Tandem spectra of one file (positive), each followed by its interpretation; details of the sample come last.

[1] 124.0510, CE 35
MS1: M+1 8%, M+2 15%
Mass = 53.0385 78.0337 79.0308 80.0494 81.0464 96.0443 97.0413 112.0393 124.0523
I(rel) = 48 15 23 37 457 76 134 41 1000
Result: Small ions: 96.0443 C5H6NO+, 80.0494 C5H6N+, 53.0385 C4H5+. Retention 6.1 min.

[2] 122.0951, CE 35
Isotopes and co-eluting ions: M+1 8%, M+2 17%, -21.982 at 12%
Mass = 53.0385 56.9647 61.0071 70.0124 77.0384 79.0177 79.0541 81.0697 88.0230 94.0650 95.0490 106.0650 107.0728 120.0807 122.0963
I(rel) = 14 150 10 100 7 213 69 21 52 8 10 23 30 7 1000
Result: Small ions: 106.0650 C7H8N+, 81.0697 C6H9+, 79.0541 C6H7+, 53.0385 C4H5+. Retention 6.1 min.

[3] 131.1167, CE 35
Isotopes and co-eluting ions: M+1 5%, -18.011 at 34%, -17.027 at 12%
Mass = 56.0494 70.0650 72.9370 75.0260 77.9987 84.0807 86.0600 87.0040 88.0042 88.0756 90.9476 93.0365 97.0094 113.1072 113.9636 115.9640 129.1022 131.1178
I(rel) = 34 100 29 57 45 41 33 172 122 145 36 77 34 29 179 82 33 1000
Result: C6H15N2O+; most likely C6H14N2O as [M+H]+. No structure assigned. Retention 6.1 min.

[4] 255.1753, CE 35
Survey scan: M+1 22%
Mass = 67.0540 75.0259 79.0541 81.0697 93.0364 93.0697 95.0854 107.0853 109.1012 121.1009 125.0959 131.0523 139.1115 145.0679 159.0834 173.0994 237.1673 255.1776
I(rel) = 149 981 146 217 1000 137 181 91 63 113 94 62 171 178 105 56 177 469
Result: Small ions: 125.0959 C8H13O+, 121.1009 C9H13+, 109.1012 C8H13+, 107.0853 C8H11+, 95.0854 C7H11+, 93.0697 C7H9+, 81.0697 C6H9+, 79.0541 C6H7+, 67.0540 C5H7+. Retention 6.1 min.

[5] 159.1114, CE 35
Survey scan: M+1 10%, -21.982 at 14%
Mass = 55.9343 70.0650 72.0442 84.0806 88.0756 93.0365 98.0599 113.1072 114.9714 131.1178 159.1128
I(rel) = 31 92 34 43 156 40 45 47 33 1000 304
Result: C7H15N2O2+; most likely C7H14N2O2 as [M+H]+. No structure assigned. (p = 0.89). Retention 6.1 min.
Peak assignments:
70.0650 = C4H8N+ (C3H7NO2 lost)
84.0806 = C5H10N+ (C2H5NO2 lost)
88.0756 = C4H10NO+ (C3H5NO lost)
98.0599 = C5H8NO+ (C2H7NO lost)
113.1072 = C6H13N2+ (CH2O2 lost)
131.1178 = C6H15N2O+ (CO lost)
159.1128 = C7H15N2O2+ precursor

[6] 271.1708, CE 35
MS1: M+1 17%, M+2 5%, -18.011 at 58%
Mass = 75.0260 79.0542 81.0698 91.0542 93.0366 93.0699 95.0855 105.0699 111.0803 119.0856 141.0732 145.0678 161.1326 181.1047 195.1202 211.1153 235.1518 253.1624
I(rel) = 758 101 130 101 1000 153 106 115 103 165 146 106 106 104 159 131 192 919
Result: Small ions: 161.1326 C12H17+, 119.0856 C9H11+, 111.0803 C7H11O+, 105.0699 C8H9+, 95.0855 C7H11+, 93.0699 C7H9+, 91.0542 C7H7+, 81.0698 C6H9+, 79.0542 C6H7+. Retention 6.2 min.

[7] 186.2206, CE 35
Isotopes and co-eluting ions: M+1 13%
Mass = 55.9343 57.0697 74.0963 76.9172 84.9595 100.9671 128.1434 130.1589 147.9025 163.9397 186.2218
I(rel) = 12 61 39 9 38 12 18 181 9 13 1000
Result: Losses from the precursor: C4H8 to 130.1589. Small ions: 130.1589 C8H20N+, 128.1434 C8H18N+, 74.0963 C4H12N+, 57.0697 C4H9+. Retention 6.2 min.

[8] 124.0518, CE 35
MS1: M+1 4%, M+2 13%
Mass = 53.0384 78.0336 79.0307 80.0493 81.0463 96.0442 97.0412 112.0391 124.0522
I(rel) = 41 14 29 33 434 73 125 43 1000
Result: Losses from the precursor: HCN to 97.0412, HNCO to 81.0463. Small ions: 96.0442 C5H6NO+, 80.0493 C5H6N+, 53.0384 C4H5+. Retention 6.2 min.

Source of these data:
Species: Homo sapiens
Acquired on: Thermo Orbitrap Fusion Lumos Tribrid
Sample: material: pre-infusion CD19 CAR-T cells; method: reversed-phase positive mode; clinical group: leukemia; sample source: CAR-T cells; outcome: Long term responders
Dataset: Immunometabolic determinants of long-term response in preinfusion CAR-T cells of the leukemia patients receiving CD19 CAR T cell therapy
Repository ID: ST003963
